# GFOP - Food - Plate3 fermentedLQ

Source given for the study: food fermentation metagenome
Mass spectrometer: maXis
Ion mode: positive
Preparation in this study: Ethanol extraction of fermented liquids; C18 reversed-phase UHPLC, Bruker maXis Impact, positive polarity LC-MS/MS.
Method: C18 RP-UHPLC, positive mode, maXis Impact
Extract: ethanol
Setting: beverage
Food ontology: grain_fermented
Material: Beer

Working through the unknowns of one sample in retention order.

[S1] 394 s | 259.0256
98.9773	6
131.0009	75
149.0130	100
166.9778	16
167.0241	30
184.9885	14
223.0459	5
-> Likely metal adduct ion. Confidence 0.82.

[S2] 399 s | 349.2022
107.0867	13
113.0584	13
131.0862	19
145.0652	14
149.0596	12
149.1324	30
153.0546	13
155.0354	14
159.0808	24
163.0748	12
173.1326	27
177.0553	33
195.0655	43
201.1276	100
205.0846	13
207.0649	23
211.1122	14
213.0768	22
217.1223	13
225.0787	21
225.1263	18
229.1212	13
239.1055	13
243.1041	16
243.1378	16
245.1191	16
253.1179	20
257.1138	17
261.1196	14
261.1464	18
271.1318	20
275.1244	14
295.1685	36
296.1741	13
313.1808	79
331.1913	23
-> Tentatively Isocohumulone, CC(C)=CCC(=O)C1(O)C(O)=C(C(=O)C(C)C)C(=O)C1CC=C(C)C (C20H28O5, [M+H]+). Confidence 0.55.
Possible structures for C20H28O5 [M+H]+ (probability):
Isocohumulone, CC(C)=CCC(=O)C1(O)C(O)=C(C(=O)C(C)C)C(=O)C1CC=C(C)C, p=55%
CC(C)=CCC12CC(C(C)(C)O)C(C(=O)C(C(=O)C(C)C)=C1O)C2=O, p=8%
something else, p=37%
Fragment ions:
m/z 131.0862 C10H11+
m/z 145.0652 C10H9O+
m/z 149.0596 C9H9O2+
m/z 149.1324 C11H17+
m/z 153.0546 C8H9O3+
m/z 159.0808 C11H11O+
m/z 163.0748 C10H11O2+
m/z 173.1326 C13H17+
m/z 177.0553 C10H9O3+
m/z 195.0655 C10H11O4+
m/z 201.1276 C14H17O+
m/z 207.0649 C11H11O4+
m/z 213.0768 C10H13O5+
m/z 217.1223 C14H17O2+
m/z 243.1378 C16H19O2+
m/z 295.1685 C20H23O2+ (3 H2O lost)
m/z 313.1808 C20H25O3+ (2 H2O lost)
m/z 331.1913 C20H27O4+ (H2O lost)

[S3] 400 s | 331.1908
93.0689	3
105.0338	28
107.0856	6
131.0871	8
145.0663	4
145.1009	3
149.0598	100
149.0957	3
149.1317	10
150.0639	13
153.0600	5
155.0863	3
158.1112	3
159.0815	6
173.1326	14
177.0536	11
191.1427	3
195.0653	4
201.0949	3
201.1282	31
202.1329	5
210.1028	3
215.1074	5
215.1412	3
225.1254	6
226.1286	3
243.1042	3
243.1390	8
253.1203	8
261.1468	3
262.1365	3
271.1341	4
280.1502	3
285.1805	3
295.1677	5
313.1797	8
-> Ion C20H27O4+, likely [M+H]+ of C20H26O4; structure open. Confidence 0.70.
Fragment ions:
m/z 105.0338 C7H5O+
m/z 107.0856 C8H11+
m/z 149.0598 C9H9O2+
m/z 149.1317 C11H17+
m/z 159.0815 C11H11O+
m/z 173.1326 C13H17+
m/z 195.0653 C10H11O4+
m/z 201.1282 C14H17O+
m/z 215.1074 C14H15O2+
m/z 243.1390 C16H19O2+ (C4H8O2 lost)
m/z 271.1341 C17H19O3+ (C3H8O lost)
m/z 313.1797 C20H25O3+ (H2O lost)

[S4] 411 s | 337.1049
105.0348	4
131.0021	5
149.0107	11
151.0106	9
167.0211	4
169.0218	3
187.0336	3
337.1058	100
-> The ion is C18H18NaO5+. Another ion of the same compound would help confirm this.

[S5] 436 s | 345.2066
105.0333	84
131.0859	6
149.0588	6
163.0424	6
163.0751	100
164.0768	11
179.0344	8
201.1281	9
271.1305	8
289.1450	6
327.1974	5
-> Tentative composition C21H29O4+. Confidence 0.53.
Fragment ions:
m/z 105.0333 C7H5O+
m/z 131.0859 C10H11+
m/z 163.0751 C10H11O2+
m/z 179.0344 C9H7O4+
m/z 201.1281 C14H17O+

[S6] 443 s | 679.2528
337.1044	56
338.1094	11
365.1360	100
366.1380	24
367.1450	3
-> Ranked ion formulas (unconfirmed): C38H40NaO10+ (score 0.18, explains 100%).

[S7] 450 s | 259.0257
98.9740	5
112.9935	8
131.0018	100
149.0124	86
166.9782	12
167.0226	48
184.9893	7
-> Likely metal adduct ion. Confidence 0.82.

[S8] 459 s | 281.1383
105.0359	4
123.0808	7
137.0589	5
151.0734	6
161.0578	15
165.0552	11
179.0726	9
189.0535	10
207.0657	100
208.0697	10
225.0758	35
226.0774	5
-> Neutral losses: C4H8 to 225.0758. Ranked ion formulas (unconfirmed): C15H21O5+ (score 0.77, explains 49%). If right, neutral C15H20O5, [M+H]+. Under C15H21O5+: fragment formulas: 225.0758 C11H13O5+, 207.0657 C11H11O4+, 165.0552 C9H9O3+, 137.0589 C8H9O2+, 123.0808 C8H11O+.

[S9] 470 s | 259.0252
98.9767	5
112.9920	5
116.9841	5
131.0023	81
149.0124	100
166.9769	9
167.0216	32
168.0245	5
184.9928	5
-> Likely metal adduct ion. Confidence 0.82.

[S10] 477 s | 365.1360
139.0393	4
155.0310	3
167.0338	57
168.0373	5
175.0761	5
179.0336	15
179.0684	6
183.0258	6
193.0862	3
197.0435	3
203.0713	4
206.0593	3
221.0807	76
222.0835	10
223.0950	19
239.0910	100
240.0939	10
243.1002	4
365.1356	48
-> Tentatively Di(propylene glycol) dibenzoate, CC(COCC(C)OC(=O)c1ccccc1)OC(=O)c1ccccc1 or a related isomer (C20H22O5, [M+Na]+). Another ion of the same compound would help confirm this. Confidence 0.70.
Fragment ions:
m/z 139.0393 C7H7O3+
m/z 167.0338 C8H7O4+
m/z 175.0761 C11H11O2+
m/z 179.0336 C9H7O4+
m/z 179.0684 C8H12NaO3+
m/z 183.0258 C6H8NaO5+
m/z 203.0713 C12H11O3+
m/z 221.0807 C12H13O4+
m/z 223.0950 C10H16NaO4+
m/z 239.0910 C12H15O5+
m/z 365.1356 C20H22NaO5+ precursor

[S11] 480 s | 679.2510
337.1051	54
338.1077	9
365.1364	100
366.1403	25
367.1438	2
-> Ranked ion formulas (unconfirmed): C27H43N4O14S+ (score 0.11, explains 100%).

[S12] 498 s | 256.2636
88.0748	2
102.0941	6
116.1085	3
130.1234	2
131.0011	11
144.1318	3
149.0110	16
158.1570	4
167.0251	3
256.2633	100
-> Tentative composition C16H34NO+. The call may need more than this one scan.

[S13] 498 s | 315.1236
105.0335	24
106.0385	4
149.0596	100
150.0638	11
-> Likely Diethylene glycol dibenzoate, O=C(OCCOCCOC(=O)c1ccccc1)c1ccccc1 (C18H18O5, [M+H]+). Confidence 0.84.
Possible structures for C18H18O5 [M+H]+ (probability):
Diethylene glycol dibenzoate, O=C(OCCOCCOC(=O)c1ccccc1)c1ccccc1, p=84%
something else, p=16%
Fragment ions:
m/z 105.0335 C7H5O+ benzoyl
m/z 149.0596 C9H9O2+ (*CCOC(=O)c1ccccc1)

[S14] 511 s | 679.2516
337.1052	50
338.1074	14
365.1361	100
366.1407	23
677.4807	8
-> Ranked ion formulas (unconfirmed): C38H40NaO10+ (score 0.31, explains 86%).

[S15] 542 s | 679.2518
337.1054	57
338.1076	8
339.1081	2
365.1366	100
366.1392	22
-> Ranked ion formulas (unconfirmed): C38H40NaO10+ (score 0.42, explains 95%).

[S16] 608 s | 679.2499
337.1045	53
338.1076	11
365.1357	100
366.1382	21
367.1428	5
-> Ranked ion formulas (unconfirmed): C27H43N4O14S+ (score 0.13, explains 100%).
